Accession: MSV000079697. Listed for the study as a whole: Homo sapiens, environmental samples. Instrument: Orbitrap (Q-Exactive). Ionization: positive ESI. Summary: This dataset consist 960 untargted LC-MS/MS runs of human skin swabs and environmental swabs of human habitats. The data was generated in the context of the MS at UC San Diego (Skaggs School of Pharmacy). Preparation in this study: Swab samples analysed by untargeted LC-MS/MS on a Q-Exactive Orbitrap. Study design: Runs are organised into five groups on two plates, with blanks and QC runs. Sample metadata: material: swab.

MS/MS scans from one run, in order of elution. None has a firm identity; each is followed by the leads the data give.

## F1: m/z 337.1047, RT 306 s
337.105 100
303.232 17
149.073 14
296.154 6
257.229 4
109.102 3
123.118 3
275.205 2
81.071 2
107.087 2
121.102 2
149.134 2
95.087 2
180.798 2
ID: Best ion formula, uncertain: C18H18NaO5+. A better scan would help confirm this.

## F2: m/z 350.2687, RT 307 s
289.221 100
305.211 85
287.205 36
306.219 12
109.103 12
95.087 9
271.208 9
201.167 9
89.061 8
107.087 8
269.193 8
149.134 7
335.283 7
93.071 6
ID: Composition C21H36NO3+; not identified further. A better scan would help confirm this. Much of the strong signal is not assigned to this ion.

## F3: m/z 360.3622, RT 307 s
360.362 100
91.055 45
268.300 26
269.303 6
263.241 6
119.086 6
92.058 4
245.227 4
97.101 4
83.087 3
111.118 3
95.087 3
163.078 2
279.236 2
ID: Tentatively Cetalkonium, CCCCCCCCCCCCCCCC[N+](C)(C)Cc1ccccc1 or a related isomer (C25H46N, [M]+). Likely class: Benzene and substituted derivatives. A better scan would help confirm this.
Chance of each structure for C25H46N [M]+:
Cetalkonium, CCCCCCCCCCCCCCCC[N+](C)(C)Cc1ccccc1, p=0.52
something else, p=0.48

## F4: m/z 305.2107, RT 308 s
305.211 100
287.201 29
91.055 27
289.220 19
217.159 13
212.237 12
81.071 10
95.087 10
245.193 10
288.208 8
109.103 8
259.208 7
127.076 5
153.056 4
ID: Precursor loses H2O to 287.201. Composition C19H29O3+; not identified further.

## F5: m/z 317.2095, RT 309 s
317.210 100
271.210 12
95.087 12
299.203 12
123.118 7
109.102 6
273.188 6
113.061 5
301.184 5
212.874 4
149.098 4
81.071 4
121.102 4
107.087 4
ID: By mass alone: 113.061 C6H9O2+, 81.071 C6H9+.

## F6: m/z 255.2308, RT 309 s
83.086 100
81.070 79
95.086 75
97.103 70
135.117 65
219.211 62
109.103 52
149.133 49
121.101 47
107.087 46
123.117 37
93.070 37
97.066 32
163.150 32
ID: Precursor loses 2 H2O to 219.211. Composition C16H31O2+; not identified further. A better scan would help confirm this.

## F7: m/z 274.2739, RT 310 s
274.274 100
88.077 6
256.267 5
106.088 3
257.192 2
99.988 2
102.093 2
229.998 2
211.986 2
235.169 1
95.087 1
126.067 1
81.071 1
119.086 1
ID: Composition C16H36NO2+; not identified further.

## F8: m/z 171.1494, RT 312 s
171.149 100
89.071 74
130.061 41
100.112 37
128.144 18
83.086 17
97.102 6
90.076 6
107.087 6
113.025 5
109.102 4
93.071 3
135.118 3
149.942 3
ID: Precursor loses HNCO to 128.144. Peaks explained: 128.144 C8H18N+, 100.112 C6H14N+, 89.071 C3H9N2O+, 83.086 C6H11+. Ion C9H19N2O+, likely [M+H]+ of C9H18N2O; structure open.
Chance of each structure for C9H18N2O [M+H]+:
1-Cyclohexyl-3-ethylurea, CCNC(=O)NC1CCCCC1, p=0.12
something else, p=0.88
